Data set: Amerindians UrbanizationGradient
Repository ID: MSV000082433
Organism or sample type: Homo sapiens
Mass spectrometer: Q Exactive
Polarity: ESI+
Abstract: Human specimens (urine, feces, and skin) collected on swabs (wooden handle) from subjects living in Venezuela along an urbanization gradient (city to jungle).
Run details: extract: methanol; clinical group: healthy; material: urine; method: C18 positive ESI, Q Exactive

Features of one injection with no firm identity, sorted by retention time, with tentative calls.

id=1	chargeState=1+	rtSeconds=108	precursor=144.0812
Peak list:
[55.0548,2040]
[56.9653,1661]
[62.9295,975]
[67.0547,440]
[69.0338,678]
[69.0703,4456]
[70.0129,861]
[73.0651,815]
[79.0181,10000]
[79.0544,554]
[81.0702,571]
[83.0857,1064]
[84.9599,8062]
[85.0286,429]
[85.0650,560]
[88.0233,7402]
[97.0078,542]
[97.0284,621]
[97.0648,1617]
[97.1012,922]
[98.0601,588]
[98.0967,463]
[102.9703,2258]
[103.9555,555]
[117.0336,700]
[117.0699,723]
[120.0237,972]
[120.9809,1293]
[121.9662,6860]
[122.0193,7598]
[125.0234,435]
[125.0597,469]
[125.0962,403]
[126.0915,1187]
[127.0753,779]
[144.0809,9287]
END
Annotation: Best ion formula, uncertain: C10H10N+. This scan alone may not settle the call. Some main peaks are unassigned, so the spectrum may be mixed.

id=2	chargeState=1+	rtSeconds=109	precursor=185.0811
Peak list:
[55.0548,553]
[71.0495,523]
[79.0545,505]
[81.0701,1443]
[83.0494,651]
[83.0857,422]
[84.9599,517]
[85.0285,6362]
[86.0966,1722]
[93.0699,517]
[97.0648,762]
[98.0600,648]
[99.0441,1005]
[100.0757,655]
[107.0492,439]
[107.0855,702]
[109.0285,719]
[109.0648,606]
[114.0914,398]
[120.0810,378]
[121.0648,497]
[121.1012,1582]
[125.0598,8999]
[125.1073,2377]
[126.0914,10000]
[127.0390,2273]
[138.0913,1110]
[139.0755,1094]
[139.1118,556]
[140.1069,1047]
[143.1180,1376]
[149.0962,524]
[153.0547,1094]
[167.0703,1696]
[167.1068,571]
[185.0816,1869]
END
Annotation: Neutral losses: H2O to 167.0703, CH4O to 153.0547, CH2O2 to 139.0755, C2H4O2 to 125.0598. Low-mass fragments fit 153.0547 C8H9O3+, 127.0390 C6H7O3+, 125.0598 C7H9O2+, 109.0648 C7H9O+, 109.0285 C6H5O2+, 107.0855 C8H11+, 99.0441 C5H7O2+, 97.0648 C6H9O+, 93.0699 C7H9+, 85.0285 C4H5O2+, 83.0494 C5H7O+, 81.0701 C6H9+, 79.0545 C6H7+, 71.0495 C4H7O+, 55.0548 C4H7+. No confident formula. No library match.

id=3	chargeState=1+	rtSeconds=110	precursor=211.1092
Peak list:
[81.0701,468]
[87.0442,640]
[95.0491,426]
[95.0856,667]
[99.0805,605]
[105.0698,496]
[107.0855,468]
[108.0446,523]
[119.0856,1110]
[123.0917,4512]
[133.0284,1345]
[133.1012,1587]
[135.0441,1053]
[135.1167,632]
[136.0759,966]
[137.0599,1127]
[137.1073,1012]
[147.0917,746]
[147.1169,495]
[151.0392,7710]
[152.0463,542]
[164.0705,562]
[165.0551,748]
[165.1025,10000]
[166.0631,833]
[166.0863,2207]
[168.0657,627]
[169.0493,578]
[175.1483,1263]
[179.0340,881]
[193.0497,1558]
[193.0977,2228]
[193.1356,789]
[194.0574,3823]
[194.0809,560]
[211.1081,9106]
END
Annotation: Likely formula C10H14N2O3 ([M+H]+, ion C10H15N2O3+). Confidence 0.70.
Peak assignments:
211.1081 precursor
194.0809 C10H12NO3+ (loss of NH3)
193.0977 C10H13N2O2+ (loss of H2O)
168.0657 C8H10NO3+ (loss of C2H5N)
166.0863 C9H12NO2+ (loss of CH3NO)
165.1025 C9H13N2O+ (loss of CH2O2)
165.0551 C9H9O3+ (loss of CH6N2)
164.0705 C9H10NO2+ (loss of CH5NO)
151.0392 C8H7O3+ (loss of C2H8N2)
147.0917 C9H11N2+ (loss of CH2O2 + H2O)
137.1073 C8H13N2+ (loss of C2H2O3)
137.0599 C8H9O2+ (loss of C2H6N2O)
136.0759 C8H10NO+ (loss of C2H5NO2)
135.0441 C8H7O2+ (loss of C2H8N2O)
133.0284 C8H5O2+ (loss of C2H10N2O)
123.0917 C7H11N2+ (loss of C3H4O3)
119.0856 C9H11+ (loss of CH4N2O3)
108.0446 C6H6NO+
107.0855 C8H11+
105.0698 C8H9+
99.0805 C6H11O+
95.0856 C7H11+
95.0491 C6H7O+
87.0442 C4H7O2+
81.0701 C6H9+

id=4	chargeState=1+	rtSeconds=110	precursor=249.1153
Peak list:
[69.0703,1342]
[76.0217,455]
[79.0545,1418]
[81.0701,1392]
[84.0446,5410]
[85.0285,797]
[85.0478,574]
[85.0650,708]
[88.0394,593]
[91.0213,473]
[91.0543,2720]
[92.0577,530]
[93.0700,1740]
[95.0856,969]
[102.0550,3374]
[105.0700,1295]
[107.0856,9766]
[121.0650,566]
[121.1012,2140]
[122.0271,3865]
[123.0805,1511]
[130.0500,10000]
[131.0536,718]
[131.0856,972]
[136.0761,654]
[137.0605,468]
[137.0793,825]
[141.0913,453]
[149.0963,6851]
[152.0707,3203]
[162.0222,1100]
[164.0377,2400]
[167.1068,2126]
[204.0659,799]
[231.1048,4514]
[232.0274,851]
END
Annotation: Neutral losses: H2O to 231.1048. Low-mass fragments fit 131.0856 C10H11+, 121.1012 C9H13+, 107.0856 C8H11+, 105.0700 C8H9+, 95.0856 C7H11+, 93.0700 C7H9+, 91.0543 C7H7+, 85.0650 C5H9O+, 85.0285 C4H5O2+, 81.0701 C6H9+, 79.0545 C6H7+, 69.0703 C5H9+. Often a marker: 91.0543 (benzyl or tropylium); isomers are possible. No confident formula. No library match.

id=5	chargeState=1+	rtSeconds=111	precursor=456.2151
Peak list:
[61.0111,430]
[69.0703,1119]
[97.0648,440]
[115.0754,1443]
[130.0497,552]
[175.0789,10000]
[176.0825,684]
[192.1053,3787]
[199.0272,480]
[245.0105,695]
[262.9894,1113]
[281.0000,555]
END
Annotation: Low-mass fragments fit 130.0497 C5H8NO3+, 115.0754 C6H11O2+, 69.0703 C5H9+. No confident formula. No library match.

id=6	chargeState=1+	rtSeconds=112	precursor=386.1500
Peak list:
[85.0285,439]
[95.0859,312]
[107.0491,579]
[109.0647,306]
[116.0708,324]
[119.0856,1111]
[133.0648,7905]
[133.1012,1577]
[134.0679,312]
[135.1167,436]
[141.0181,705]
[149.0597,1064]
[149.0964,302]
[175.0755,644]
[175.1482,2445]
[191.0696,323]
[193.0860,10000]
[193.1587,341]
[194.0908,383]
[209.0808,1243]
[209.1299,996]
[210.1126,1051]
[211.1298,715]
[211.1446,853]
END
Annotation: Low-mass fragments fit 133.1012 C10H13+, 119.0856 C9H11+, 107.0491 C7H7O+. No confident formula. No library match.

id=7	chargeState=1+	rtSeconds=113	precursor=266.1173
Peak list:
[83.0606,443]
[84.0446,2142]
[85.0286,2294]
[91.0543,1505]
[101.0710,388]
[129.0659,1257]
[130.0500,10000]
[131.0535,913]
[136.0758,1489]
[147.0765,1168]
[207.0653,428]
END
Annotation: Best ion formula, uncertain: C17H16NO2+. This ion alone may not settle the call. Some main peaks are unassigned, so the spectrum may be mixed.

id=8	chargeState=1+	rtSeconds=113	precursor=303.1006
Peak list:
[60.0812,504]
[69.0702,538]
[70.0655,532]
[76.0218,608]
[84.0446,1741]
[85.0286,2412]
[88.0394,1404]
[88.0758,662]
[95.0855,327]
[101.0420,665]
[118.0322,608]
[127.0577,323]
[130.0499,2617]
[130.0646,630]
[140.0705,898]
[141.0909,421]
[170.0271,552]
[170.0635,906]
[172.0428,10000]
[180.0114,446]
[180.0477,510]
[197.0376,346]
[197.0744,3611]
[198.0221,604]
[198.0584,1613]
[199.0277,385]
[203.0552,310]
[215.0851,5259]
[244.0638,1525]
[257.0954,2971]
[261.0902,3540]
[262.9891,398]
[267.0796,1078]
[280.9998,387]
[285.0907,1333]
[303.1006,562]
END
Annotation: Likely formula C12H18N2O5S ([M+H]+, ion C12H19N2O5S+). Likely class: Carboxylic acids and derivatives. Confidence 0.86.
Peak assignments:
303.1006 precursor
285.0907 C12H17N2O4S+ (loss of H2O)
267.0796 C12H15N2O3S+ (loss of 2 H2O)
261.0902 C10H17N2O4S+ (loss of C2H2O)
257.0954 C11H17N2O3S+ (loss of CH2O2)
244.0638 C10H14NO4S+ (loss of C2H5NO)
215.0851 C9H15N2O2S+ (loss of C3H4O3)
198.0584 C9H12NO2S+
198.0221 C8H8NO3S+
197.0744 C9H13N2OS+
180.0477 C9H10NOS+
172.0428 C7H10NO2S+
170.0635 C8H12NOS+
170.0271 C7H8NO2S+
141.0909 C8H13O2+
140.0705 C7H10NO2+
130.0646 C9H8N+
130.0499 C5H8NO3+
118.0322 C4H8NOS+
101.0420 C5H9S+
88.0758 C4H10NO+
88.0394 C3H6NO2+
85.0286 C4H5O2+
84.0446 C4H6NO+
76.0218 C2H6NS+
70.0655 C4H8N+
69.0702 C5H9+
60.0812 C3H10N+

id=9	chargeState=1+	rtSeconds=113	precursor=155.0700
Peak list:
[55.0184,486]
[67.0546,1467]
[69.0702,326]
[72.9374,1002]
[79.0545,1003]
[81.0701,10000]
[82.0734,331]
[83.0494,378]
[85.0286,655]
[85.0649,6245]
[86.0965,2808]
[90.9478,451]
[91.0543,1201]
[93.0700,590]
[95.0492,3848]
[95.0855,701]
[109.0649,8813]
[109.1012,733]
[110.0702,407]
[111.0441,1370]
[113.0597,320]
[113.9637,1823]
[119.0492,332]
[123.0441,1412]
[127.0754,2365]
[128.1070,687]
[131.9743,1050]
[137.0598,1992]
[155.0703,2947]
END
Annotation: Neutral losses: CO to 127.0754, CH2O2 to 109.0649, C2H4O2 to 95.0492, C2H2O3 to 81.0701. Low-mass fragments fit 127.0754 C7H11O2+, 123.0441 C7H7O2+, 111.0441 C6H7O2+, 109.0649 C7H9O+, 95.0855 C7H11+, 95.0492 C6H7O+, 93.0700 C7H9+, 91.0543 C7H7+, 85.0649 C5H9O+, 85.0286 C4H5O2+, 81.0701 C6H9+, 79.0545 C6H7+, 67.0546 C5H7+. No confident formula. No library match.

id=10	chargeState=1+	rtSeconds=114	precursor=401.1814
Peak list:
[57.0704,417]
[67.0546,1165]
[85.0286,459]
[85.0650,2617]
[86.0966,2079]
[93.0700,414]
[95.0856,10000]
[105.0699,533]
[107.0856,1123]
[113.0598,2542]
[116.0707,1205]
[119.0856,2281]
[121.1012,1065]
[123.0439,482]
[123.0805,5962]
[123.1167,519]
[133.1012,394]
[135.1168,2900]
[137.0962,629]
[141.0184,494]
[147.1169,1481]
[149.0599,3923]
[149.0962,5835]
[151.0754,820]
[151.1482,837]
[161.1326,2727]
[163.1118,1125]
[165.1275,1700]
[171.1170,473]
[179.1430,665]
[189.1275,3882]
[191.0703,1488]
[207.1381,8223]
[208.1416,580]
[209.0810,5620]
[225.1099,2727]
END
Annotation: Low-mass fragments fit 165.1275 C11H17O+, 163.1118 C11H15O+, 161.1326 C12H17+, 151.1482 C11H19+, 149.0962 C10H13O+, 147.1169 C11H15+, 137.0962 C9H13O+, 135.1168 C10H15+, 123.1167 C9H15+, 123.0805 C8H11O+, 121.1012 C9H13+, 119.0856 C9H11+, 116.0707 C5H10NO2+, 113.0598 C6H9O2+, 107.0856 C8H11+, 105.0699 C8H9+, 95.0856 C7H11+, 86.0966 C5H12N+, 85.0650 C5H9O+, 67.0546 C5H7+. Often a marker: 86.0966 (leucine or isoleucine immonium); isomers are possible. Ranked ion formulas (unconfirmed): C20H25N4O5+, score 0.28. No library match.

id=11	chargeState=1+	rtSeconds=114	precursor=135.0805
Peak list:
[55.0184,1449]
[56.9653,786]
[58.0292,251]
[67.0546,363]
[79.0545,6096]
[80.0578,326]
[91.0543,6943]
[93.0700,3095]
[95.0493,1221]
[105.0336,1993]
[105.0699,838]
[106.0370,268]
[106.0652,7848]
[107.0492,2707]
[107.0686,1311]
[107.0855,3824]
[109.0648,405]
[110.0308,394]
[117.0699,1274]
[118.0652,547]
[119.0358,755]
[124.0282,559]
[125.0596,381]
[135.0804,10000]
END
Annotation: Ion formula C9H11O+; adduct and structure open. Confidence 1.00.
Peak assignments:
135.0804 precursor
117.0699 C9H9+ (loss of H2O)
109.0648 C7H9O+ (loss of C2H2)
107.0855 C8H11+ (loss of CO)
107.0492 C7H7O+ (loss of C2H4)
105.0699 C8H9+ (loss of CH2O)
105.0336 C7H5O+ (loss of C2H6)
95.0493 C6H7O+ (loss of C3H4)
93.0700 C7H9+ (loss of C2H2O)
91.0543 C7H7+ (loss of C2H4O)
79.0545 C6H7+ (loss of C3H4O)
67.0546 C5H7+ (loss of C4H4O)
55.0184 C3H3O+ (loss of C6H8)

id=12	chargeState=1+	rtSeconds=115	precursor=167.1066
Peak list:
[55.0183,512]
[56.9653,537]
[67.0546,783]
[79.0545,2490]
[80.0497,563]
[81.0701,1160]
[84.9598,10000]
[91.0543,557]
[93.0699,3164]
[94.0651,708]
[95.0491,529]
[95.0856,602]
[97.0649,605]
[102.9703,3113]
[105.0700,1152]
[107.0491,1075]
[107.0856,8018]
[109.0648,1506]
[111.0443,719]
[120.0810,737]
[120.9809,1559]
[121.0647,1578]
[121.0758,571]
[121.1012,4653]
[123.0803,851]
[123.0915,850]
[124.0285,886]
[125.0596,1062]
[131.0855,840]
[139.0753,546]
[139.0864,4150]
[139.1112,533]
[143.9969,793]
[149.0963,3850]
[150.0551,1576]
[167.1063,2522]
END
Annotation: Ion formula C10H15O2+; adduct and structure open. Confidence 1.00.
Peak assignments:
167.1063 precursor
149.0963 C10H13O+ (loss of H2O)
139.1112 C9H15O+ (loss of CO)
139.0753 C8H11O2+ (loss of C2H4)
131.0855 C10H11+ (loss of 2 H2O)
125.0596 C7H9O2+ (loss of C3H6)
123.0803 C8H11O+ (loss of C2H4O)
121.1012 C9H13+ (loss of CH2O2)
121.0647 C8H9O+ (loss of C2H6O)
111.0443 C6H7O2+ (loss of C4H8)
109.0648 C7H9O+ (loss of C3H6O)
107.0856 C8H11+ (loss of C2H4O2)
107.0491 C7H7O+ (loss of C3H8O)
105.0700 C8H9+ (loss of C2H6O2)
97.0649 C6H9O+ (loss of C4H6O)
95.0856 C7H11+ (loss of C3H4O2)
95.0491 C6H7O+ (loss of C4H8O)
93.0699 C7H9+ (loss of C3H6O2)
91.0543 C7H7+ (loss of C3H8O2)
81.0701 C6H9+ (loss of C4H6O2)
79.0545 C6H7+ (loss of C4H8O2)
67.0546 C5H7+
55.0183 C3H3O+

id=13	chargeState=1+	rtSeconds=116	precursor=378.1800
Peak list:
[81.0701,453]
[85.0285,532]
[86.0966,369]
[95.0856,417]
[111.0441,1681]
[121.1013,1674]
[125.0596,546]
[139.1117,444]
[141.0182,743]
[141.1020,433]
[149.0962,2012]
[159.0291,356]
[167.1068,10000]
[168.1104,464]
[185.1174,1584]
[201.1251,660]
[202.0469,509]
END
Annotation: Low-mass fragments fit 149.0962 C10H13O+, 125.0596 C7H9O2+, 121.1013 C9H13+, 111.0441 C6H7O2+, 85.0285 C4H5O2+. No confident formula. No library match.

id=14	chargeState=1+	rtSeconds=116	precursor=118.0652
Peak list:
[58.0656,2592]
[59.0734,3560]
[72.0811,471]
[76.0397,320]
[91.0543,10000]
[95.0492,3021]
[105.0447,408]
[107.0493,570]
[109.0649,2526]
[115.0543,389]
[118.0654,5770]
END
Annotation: Ion formula C8H8N+; adduct and structure open.

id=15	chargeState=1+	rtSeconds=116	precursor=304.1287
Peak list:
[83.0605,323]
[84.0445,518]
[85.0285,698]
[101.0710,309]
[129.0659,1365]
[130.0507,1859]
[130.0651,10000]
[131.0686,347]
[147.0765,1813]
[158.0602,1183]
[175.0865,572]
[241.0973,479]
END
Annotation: [M+H]+ of C15H17N3O4, probably indol-3-ylacetylglutamine, NC(=O)CCC(NC(=O)Cc1c[nH]c2ccccc12)C(=O)O. Confidence 0.72.
Peak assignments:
241.0973 C14H13N2O2+ (loss of CH5NO2)
175.0865 C10H11N2O+
158.0602 C10H8NO+
147.0765 C5H11N2O3+
130.0651 C9H8N+ indolylmethyl (quinolinium)
130.0507 C5H8NO3+
129.0659 C5H9N2O2+
85.0285 C4H5O2+
84.0445 C4H6NO+
Chance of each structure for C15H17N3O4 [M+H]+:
indol-3-ylacetylglutamine, NC(=O)CCC(NC(=O)Cc1c[nH]c2ccccc12)C(=O)O 72%
something else 28%

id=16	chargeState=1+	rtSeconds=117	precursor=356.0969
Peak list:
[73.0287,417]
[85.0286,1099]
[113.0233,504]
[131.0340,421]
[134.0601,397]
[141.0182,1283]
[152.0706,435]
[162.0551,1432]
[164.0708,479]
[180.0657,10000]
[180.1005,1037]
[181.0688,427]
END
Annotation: Likely formula C15H17NO9 ([M+H]+, ion C15H18NO9+). Confidence 0.83.
Peak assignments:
180.0657 C9H10NO3+
164.0708 C9H10NO2+
162.0551 C9H8NO2+
152.0706 C8H10NO2+
141.0182 C6H5O4+
131.0340 C5H7O4+
113.0233 C5H5O3+
85.0286 C4H5O2+
73.0287 C3H5O2+
